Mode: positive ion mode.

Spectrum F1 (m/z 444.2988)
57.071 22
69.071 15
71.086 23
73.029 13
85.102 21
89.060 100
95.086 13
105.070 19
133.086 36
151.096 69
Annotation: Tentatively 2-[2-(2-tetradecoxyethoxy)ethoxy]ethyl hydrogen sulfate, CCCCCCCCCCCCCCOCCOCCOCCOS(=O)(=O)O or a related isomer (C20H42O7S, [M+NH4]+). Observed at 7.6 min.
Structure candidates for C20H42O7S [M+NH4]+, most likely first: 2-[2-(2-tetradecoxyethoxy)ethoxy]ethyl hydrogen sulfate, CCCCCCCCCCCCCCOCCOCCOCCOS(=O)(=O)O (61%) | none of these (39%)

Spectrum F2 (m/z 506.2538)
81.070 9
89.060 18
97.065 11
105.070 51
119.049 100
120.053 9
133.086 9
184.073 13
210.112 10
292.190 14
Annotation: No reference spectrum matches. Formula: undetermined. Fragments with one fitting formula: 133.086 C6H13O3+, 105.070 C8H9+, 97.065 C6H9O+, 89.060 C4H9O2+, 81.070 C6H9+. Observed at 7.7 min.

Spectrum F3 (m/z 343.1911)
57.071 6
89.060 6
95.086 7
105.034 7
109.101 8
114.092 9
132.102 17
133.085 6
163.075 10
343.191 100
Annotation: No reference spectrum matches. Formula: undetermined. Fragments with one fitting formula: 132.102 C6H14NO2+, 114.092 C6H12NO+, 109.101 C8H13+, 95.086 C7H11+, 89.060 C4H9O2+. Observed at 7.7 min.

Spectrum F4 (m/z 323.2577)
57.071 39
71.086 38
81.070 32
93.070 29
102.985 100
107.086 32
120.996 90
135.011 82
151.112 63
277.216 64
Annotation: C20H35O3+; most likely C20H34O3 as [M+H]+. No structure assigned. Observed at 7.7 min.

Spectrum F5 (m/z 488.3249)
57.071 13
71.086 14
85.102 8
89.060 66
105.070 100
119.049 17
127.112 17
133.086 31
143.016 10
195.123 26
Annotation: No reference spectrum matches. Formula: undetermined. Fragments with one fitting formula: 133.086 C6H13O3+, 127.112 C8H15O+, 105.070 C8H9+, 89.060 C4H9O2+, 85.102 C6H13+. Observed at 7.7 min.

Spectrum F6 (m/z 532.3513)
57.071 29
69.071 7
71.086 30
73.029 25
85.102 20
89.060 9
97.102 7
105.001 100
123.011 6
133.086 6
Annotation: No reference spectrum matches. Formula: undetermined. Fragments with one fitting formula: 133.086 C6H13O3+, 97.102 C7H13+, 89.060 C4H9O2+, 85.102 C6H13+. Observed at 7.9 min.

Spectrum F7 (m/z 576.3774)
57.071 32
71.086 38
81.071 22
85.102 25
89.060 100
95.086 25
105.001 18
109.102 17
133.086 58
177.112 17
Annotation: Tentatively CCCCCCCCCCCCCCOCCOCCOCCOCCOCCOCCOS(=O)(=O)O or a related isomer (C26H54O10S, [M+NH4]+). Observed at 7.9 min.
Structure candidates for C26H54O10S [M+NH4]+, most likely first: CCCCCCCCCCCCCCOCCOCCOCCOCCOCCOCCOS(=O)(=O)O (52%) | none of these (48%)

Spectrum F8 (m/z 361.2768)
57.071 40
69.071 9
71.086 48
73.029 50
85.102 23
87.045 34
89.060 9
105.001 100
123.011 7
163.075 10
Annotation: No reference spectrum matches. Formula: undetermined. Fragments with one fitting formula: 89.060 C4H9O2+, 87.045 C4H7O2+, 85.102 C6H13+. Observed at 7.9 min.

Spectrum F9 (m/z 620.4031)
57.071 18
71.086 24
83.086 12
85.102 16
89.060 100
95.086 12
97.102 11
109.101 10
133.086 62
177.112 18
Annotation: Tentative composition C28H62NO11S+. This spectrum alone may not be enough to confirm it. Observed at 7.9 min.
Structure candidates for C28H58O11S [M+NH4]+, most likely first: CCCCCCCCCCCCCCOCCOCCOCCOCCOCCOCCOCCOS(=O)(=O)O (38%) | none of these (62%)

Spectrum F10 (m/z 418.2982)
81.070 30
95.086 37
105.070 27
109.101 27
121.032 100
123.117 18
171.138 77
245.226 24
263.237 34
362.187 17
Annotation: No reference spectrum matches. Formula: undetermined. Fragments with one fitting formula: 123.117 C9H15+, 109.101 C8H13+, 105.070 C8H9+, 95.086 C7H11+, 81.070 C6H9+. Observed at 8.0 min.

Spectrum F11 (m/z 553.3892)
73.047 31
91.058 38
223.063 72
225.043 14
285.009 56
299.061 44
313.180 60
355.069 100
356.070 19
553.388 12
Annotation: Ion formula C30H58NaO5S+; adduct and structure open. Another ion of the same compound would help confirm this. Some main peaks are unassigned, so the spectrum may be mixed. Observed at 8.0 min.

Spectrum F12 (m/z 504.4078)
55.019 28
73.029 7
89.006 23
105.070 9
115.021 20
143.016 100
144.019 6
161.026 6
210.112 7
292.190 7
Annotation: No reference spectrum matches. Candidate ion formulas, none certain: C28H58NO4S+ (54% of fragment height). Fragments with one fitting formula: 105.070 C8H9+. Observed at 8.0 min.

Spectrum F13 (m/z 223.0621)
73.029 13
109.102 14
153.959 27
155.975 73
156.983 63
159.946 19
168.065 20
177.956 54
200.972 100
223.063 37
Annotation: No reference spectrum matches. Formula: undetermined. Observed at 8.1 min.

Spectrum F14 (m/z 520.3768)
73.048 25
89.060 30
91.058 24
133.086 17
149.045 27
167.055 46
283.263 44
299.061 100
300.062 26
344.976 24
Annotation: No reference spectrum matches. Formula: undetermined. Fragments with one fitting formula: 149.045 C5H9O5+, 133.086 C6H13O3+, 89.060 C4H9O2+. Observed at 8.1 min.

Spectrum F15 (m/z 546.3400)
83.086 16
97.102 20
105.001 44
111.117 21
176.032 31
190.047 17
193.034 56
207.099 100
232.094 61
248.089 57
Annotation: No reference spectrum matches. Formula: undetermined. Fragments with one fitting formula: 111.117 C8H15+, 97.102 C7H13+, 83.086 C6H11+. Observed at 8.2 min.

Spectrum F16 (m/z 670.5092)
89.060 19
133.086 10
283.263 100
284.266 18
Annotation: Ion formula C34H72NO11+; adduct and structure open. Observed at 8.2 min.

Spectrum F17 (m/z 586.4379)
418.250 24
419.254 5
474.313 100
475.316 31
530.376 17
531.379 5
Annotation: C36H61NO3P+; most likely C36H60NO3P as [M+H]+. No structure assigned. Observed at 8.3 min.

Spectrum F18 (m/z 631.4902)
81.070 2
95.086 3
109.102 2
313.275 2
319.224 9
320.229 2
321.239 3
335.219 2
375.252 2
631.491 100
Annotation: Tentative composition C37H68NaO6+. Another ion of the same compound would help confirm this. Observed at 8.3 min.

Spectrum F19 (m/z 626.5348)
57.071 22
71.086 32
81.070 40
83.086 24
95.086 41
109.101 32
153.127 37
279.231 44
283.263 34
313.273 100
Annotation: Ion formula C37H72NO6+; adduct and structure open. Likely class: Glycerolipids. Observed at 8.4 min.

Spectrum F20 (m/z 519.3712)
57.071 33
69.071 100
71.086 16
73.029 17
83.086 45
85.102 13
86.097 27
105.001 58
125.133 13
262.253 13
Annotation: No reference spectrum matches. Formula: undetermined. Fragments with one fitting formula: 125.133 C9H17+, 86.097 C5H12N+, 85.102 C6H13+, 83.086 C6H11+. Observed at 8.4 min.

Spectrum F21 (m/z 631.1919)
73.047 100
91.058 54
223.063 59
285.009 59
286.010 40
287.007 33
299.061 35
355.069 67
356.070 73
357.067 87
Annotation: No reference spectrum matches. Formula: undetermined. Observed at 8.6 min.

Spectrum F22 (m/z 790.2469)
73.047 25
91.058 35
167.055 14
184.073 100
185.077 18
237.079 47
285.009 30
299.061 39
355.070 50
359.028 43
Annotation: Likely siloxane background ion. Observed at 8.7 min.

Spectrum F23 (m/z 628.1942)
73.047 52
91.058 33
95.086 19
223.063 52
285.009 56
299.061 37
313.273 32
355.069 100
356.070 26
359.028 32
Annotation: Likely siloxane background ion. Observed at 8.7 min.

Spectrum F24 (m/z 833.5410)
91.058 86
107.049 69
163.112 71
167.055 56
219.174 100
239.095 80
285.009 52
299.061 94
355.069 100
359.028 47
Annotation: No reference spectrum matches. Formula: undetermined. Fragments with one fitting formula: 107.049 C7H7O+. Observed at 8.8 min.

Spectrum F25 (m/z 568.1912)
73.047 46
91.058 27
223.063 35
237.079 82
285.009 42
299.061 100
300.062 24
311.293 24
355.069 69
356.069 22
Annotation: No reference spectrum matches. Formula: undetermined. Observed at 8.9 min.

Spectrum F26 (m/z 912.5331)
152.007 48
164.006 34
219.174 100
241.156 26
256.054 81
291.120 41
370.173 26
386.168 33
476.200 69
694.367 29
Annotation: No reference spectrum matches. Formula: undetermined. Observed at 9.0 min.

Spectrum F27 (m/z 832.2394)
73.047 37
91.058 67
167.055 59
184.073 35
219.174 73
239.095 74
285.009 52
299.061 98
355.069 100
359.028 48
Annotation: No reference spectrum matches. Formula: undetermined. Observed at 9.0 min.

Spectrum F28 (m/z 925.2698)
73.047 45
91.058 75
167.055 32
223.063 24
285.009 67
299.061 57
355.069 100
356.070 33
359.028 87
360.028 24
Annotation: Likely siloxane background ion. Observed at 9.1 min.

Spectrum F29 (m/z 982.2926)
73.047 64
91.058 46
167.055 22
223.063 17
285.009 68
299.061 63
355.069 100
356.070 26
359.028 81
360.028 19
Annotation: Likely siloxane background ion. Observed at 9.2 min.

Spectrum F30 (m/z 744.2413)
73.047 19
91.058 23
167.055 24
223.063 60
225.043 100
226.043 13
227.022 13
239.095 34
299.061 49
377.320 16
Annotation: Likely siloxane background ion. Observed at 9.3 min.

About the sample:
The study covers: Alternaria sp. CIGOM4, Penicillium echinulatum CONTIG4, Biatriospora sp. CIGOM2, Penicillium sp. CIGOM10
Acquired on: Q Exactive Plus
Extract: methanol-chloroform 1:1, defatted with hexane
Material: fungal solid rice culture extract
Dataset: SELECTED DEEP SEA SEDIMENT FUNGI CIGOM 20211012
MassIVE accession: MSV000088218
